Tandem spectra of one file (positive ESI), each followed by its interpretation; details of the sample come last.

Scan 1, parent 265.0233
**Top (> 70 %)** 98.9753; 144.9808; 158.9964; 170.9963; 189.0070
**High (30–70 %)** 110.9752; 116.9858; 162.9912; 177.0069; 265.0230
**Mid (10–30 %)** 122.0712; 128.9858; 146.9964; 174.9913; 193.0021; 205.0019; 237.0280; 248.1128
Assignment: Probably not a sample metabolite as such: calcium adduct ion, CaC7H13O8+. Confidence 0.97. RT 16 s.

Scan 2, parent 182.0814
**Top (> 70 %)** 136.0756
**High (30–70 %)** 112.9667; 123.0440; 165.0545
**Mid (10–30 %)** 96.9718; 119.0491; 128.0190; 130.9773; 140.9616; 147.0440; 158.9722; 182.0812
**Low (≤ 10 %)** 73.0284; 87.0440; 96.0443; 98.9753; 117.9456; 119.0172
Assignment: Assigned ions: 165.0545 C9H9O3+, 136.0756 C8H10NO+, 123.0440 C7H7O2+. [M+H]+ of C9H11NO3; best candidate, uncertain: Tyrosine, NC(Cc1ccc(O)cc1)C(=O)O. Confidence 0.70. RT 16 s.
Chance of each structure for C9H11NO3 [M+H]+: Tyrosine, NC(Cc1ccc(O)cc1)C(=O)O, p=70% | not listed, p=30%

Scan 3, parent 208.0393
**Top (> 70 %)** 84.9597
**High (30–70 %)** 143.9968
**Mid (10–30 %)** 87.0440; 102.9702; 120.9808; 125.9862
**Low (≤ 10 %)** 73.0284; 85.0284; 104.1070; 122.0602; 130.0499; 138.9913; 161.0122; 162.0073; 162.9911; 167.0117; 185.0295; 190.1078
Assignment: Probably not a sample metabolite as such: calcium adduct ion, CaC7H10N3O2+. Confidence 0.80. RT 16 s.

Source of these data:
Source given for the study: built environment
Acquired on: Q Exactive
Extract: 50% ethanol
Surface location: conference_room_table
Setting: research building
Material: wood surface swab
Method: C18 positive ESI Q Exactive Plus
Dataset: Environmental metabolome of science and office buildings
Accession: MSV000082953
